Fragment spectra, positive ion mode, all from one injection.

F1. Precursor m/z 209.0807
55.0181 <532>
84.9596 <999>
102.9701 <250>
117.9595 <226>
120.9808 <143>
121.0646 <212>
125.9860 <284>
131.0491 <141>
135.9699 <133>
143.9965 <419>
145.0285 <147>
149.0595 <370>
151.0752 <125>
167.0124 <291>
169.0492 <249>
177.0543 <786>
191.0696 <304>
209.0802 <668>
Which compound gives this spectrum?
Losses from the precursor: H2O to 191.0696, CH4O to 177.0543, C2H4O2 to 149.0595. Fragments: 191.0696 C11H11O3+, 177.0543 C10H9O3+, 149.0595 C9H9O2+, 55.0181 C3H3O+. Ion formula C11H13O4+; adduct and structure open. Estimated probability 1.00. Retention 7.5 min.

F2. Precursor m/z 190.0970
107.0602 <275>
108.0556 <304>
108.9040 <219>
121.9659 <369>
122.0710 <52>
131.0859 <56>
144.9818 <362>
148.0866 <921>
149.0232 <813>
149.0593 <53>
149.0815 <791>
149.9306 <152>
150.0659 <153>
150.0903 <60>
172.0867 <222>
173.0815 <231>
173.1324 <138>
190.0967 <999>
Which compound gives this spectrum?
Losses from the precursor: H2O to 172.0867, C2H2O to 148.0866. Fragment formulas: 172.0867 C10H10N3+, 148.0866 C8H10N3+, 108.0556 C5H6N3+, 107.0602 C6H7N2+. C10H12N3O+; most likely C10H11N3O as [M+H]+. No structure assigned. Retention 9.4 min.

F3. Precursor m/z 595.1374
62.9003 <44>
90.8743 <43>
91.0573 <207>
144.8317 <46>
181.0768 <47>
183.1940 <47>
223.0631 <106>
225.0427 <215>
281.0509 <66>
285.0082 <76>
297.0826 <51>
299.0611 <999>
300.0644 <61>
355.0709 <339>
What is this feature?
Likely siloxane background ion. Estimated probability 0.95. Retention 8.1 min.

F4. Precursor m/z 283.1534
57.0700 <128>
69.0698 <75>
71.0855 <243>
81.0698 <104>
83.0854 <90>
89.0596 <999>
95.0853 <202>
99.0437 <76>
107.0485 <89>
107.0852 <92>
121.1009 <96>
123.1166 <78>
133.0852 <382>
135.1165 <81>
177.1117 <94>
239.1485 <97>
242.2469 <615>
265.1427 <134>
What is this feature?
Losses from the precursor: H2O to 265.1427. C15H23O5+; most likely C15H22O5 as [M+H]+. No structure assigned. This scan alone may not settle the call. Estimated probability 0.83. Retention 7.4 min.

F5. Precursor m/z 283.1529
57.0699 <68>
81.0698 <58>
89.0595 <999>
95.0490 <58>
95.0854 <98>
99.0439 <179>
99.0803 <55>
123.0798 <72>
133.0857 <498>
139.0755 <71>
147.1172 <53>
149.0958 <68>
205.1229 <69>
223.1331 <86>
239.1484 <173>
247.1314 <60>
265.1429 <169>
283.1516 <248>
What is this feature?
Losses from the precursor: H2O to 265.1429. Tentative composition C15H23O5+. This scan alone may not settle the call. Estimated probability 0.87. Retention 4.6 min.

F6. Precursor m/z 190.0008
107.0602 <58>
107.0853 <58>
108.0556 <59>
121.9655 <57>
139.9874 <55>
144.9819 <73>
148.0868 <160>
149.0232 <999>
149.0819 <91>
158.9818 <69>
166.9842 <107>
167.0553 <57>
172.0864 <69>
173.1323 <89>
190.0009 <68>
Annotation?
Not annotated. Retention 8.6 min.

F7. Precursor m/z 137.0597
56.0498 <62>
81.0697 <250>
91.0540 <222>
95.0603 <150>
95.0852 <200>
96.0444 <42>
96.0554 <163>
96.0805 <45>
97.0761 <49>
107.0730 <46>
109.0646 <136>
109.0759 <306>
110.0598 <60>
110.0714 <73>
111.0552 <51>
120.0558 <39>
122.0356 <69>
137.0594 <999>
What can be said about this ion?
Losses from the precursor: CO to 109.0646, CH2O2 to 91.0540. Assigned ions: 91.0540 C7H7+, 81.0697 C6H9+. C8H9O2+; most likely C8H8O2 as [M+H]+. No structure assigned. Retention 9.0 min.

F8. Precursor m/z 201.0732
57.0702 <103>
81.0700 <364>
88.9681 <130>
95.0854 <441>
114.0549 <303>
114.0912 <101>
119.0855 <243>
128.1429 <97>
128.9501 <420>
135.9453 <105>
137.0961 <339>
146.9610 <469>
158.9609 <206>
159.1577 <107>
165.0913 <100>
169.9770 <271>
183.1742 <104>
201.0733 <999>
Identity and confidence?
Fragments with one fitting formula: 57.0702 C4H9+. Retention 5.9 min.

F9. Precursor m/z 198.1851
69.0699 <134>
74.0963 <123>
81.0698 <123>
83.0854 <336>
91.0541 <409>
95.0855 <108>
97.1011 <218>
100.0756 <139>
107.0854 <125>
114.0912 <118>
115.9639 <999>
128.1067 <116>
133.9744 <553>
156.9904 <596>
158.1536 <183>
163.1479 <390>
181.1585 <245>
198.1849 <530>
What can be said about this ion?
Losses from the precursor: NH3 to 181.1585, H2O + NH3 to 163.1479. Main product ions: 163.1479 C12H19+, 91.0541 C7H7+, 83.0854 C6H11+. Ion formula C12H24NO+; adduct and structure open. Estimated probability 0.99. Retention 8.4 min.

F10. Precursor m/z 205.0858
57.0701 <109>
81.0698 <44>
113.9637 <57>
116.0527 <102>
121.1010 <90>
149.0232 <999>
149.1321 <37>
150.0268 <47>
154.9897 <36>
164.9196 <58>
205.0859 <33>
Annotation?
Losses from the precursor: C4H8 to 149.0232. Main product ions: 149.0232 C8H5O3+, 121.1010 C9H13+, 81.0698 C6H9+, 57.0701 C4H9+. Tentatively Monobutyl phthalate, CCCCOC(=O)c1ccccc1C(=O)O (C12H14O4, [M+H-H2O]+). Likely class: Benzene and substituted derivatives. Estimated probability 0.54. Retention 6.9 min.
Structure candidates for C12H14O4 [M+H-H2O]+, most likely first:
  0.54 Monobutyl phthalate, CCCCOC(=O)c1ccccc1C(=O)O
  0.46 none of these

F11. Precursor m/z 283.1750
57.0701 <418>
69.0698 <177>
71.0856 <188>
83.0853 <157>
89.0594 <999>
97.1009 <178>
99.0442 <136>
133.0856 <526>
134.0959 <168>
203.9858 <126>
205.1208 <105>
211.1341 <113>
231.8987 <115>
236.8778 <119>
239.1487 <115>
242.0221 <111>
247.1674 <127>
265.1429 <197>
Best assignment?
Assigned ions: 133.0856 C6H13O3+, 89.0594 C4H9O2+, 57.0701 C4H9+. [M+H]+ of C12H26O7; a weak lead is Hexaethylene glycol, OCCOCCOCCOCCOCCOCCO or something close to it. Likely class: Organooxygen compounds. Estimated probability 0.60. Retention 7.7 min.
Structure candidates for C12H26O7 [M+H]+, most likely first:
  0.39 Hexaethylene glycol, OCCOCCOCCOCCOCCOCCO
  0.61 none of these

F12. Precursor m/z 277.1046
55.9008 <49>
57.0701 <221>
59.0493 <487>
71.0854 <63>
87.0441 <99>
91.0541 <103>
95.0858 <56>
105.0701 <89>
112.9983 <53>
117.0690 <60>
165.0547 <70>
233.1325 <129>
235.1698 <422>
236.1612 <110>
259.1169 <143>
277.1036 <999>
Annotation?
Fragments with one fitting formula: 105.0701 C8H9+, 91.0541 C7H7+, 87.0441 C4H7O2+, 59.0493 C3H7O+, 57.0701 C4H9+. Retention 9.2 min.

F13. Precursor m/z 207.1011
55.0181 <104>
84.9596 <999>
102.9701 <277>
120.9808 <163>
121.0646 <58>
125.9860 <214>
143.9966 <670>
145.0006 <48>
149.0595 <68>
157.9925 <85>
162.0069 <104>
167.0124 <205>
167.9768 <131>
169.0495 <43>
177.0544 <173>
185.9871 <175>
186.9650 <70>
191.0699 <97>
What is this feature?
Reads as calcium adduct ion (CaC6H19N2O3+). Estimated probability 0.69. Retention 4.3 min.

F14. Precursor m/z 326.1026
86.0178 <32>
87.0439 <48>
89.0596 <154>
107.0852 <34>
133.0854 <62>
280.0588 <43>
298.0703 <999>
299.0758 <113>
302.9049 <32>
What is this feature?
Losses from the precursor: C2H4 to 298.0703. Tentative formulas, best first: C18H16NO5+, score 0.70. The first would be C18H15NO5 as [M+H]+. Assuming C18H16NO5+: fragment formulas: 298.0703 C16H12NO5+, 87.0439 C4H7O2+. Retention 4.6 min.

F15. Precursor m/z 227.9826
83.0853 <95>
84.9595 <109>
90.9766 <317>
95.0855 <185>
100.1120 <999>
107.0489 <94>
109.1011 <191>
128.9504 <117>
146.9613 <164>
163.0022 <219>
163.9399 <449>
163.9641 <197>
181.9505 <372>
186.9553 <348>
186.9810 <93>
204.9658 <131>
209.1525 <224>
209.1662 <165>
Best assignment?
Reads as iron adduct ion (FeC6H8N2O4+). Estimated probability 0.81. Retention 4.4 min.

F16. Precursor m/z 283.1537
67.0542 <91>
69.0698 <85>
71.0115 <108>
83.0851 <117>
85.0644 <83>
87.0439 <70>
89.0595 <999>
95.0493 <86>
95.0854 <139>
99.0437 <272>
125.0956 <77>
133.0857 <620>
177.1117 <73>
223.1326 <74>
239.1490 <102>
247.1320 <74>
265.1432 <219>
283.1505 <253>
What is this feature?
Losses from the precursor: H2O to 265.1432. Ion formula C15H23O5+; adduct and structure open. This scan alone may not settle the call. Estimated probability 0.97. Retention 5.9 min.

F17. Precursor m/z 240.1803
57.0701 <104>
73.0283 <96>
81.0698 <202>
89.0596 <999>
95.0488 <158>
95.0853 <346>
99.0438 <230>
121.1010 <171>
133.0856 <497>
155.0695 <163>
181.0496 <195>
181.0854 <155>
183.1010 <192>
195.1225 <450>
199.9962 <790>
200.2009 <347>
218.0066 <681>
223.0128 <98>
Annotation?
Losses from the precursor: C2H7N to 195.1225. Assigned ions: 195.1225 C8H19O5+, 89.0596 C4H9O2+. C10H26NO5+; most likely C10H22O5 as [M+NH4]+. No structure assigned. Much of the strong signal is not assigned to this ion. Retention 5.0 min.

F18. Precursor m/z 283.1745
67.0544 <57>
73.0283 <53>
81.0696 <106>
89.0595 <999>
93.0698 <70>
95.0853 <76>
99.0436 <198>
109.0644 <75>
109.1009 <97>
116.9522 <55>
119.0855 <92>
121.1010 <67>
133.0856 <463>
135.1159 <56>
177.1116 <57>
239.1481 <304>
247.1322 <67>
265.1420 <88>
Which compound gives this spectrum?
Fragment formulas: 133.0856 C6H13O3+, 89.0595 C4H9O2+. Likely Hexaethylene glycol, OCCOCCOCCOCCOCCOCCO or a close isomer (C12H26O7, [M+H]+). Likely class: Organooxygen compounds. Estimated probability 0.80. Retention 4.3 min.
Structure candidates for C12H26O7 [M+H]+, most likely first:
  0.41 Hexaethylene glycol, OCCOCCOCCOCCOCCOCCO
  0.59 none of these

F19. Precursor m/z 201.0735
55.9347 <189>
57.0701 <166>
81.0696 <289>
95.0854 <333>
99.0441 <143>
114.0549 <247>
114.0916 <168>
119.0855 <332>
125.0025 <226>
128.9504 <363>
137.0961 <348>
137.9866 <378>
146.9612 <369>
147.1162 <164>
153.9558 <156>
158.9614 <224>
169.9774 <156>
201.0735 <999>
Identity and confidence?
Fragments with one fitting formula: 81.0696 C6H9+, 57.0701 C4H9+. Retention 4.7 min.

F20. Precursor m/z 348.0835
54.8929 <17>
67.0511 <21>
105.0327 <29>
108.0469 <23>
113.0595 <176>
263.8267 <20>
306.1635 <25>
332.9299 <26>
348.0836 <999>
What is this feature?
Fragments with one fitting formula: 113.0595 C6H9O2+. Tentative formulas, best first: C18H15NNaO5+, score 0.09. Retention 4.5 min.

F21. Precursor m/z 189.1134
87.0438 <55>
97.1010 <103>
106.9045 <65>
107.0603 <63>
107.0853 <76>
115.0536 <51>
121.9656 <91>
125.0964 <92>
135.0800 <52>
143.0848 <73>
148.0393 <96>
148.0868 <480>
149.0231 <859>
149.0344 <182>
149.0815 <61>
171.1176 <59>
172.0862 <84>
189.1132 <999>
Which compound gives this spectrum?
Peaks explained: 172.0862 C10H10N3+, 148.0868 C8H10N3+, 107.0853 C8H11+. Tentative composition C10H13N4+. Retention 7.5 min.

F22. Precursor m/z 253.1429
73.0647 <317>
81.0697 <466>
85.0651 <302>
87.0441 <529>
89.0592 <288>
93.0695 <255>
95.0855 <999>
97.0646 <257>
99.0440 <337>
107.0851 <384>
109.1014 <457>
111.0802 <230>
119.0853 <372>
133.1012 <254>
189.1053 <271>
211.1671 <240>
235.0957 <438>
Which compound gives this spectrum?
Losses from the precursor: C6H10O4 to 107.0851. Peaks explained: 95.0855 C7H11+, 87.0441 C4H7O2+. Tentative composition C14H21O4+. Estimated probability 0.89. Retention 6.6 min.
Structure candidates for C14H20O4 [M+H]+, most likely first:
  0.13 Flavesone, CC(C)C(=O)C1C(=O)C(C)(C)C(=O)C(C)(C)C1=O
  0.12 COC1=C(C)C(=O)C(C(=O)C(C)C)C(=O)C1(C)C
  0.75 none of these

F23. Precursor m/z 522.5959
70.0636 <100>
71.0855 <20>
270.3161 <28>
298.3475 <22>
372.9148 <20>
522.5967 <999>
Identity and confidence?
Tentative composition C36H76N+. Retention 8.8 min.

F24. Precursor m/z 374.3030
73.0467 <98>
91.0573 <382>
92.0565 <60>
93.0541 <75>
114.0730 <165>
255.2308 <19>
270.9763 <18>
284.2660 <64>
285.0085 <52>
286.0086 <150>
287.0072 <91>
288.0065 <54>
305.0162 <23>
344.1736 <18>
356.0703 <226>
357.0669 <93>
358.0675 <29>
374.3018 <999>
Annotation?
Ion formula C22H41NNaO2+; adduct and structure open. This ion alone may not settle the call. Retention 9.0 min.

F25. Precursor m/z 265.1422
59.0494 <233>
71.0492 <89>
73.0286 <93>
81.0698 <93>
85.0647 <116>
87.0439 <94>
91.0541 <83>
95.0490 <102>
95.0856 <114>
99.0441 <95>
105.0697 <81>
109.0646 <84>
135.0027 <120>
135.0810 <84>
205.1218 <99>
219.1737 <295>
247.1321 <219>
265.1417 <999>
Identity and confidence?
Losses from the precursor: H2O to 247.1321, C2H4O2 to 205.1218. Fragments with one fitting formula: 99.0441 C5H7O2+, 95.0856 C7H11+, 95.0490 C6H7O+, 85.0647 C5H9O+, 59.0494 C3H7O+. Retention 4.8 min.

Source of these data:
Acquired on: Q Exactive
Study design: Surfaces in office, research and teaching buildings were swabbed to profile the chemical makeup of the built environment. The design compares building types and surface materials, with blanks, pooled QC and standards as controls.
This injection: method: C18 positive ESI Q Exactive Plus; run type: blank
Project: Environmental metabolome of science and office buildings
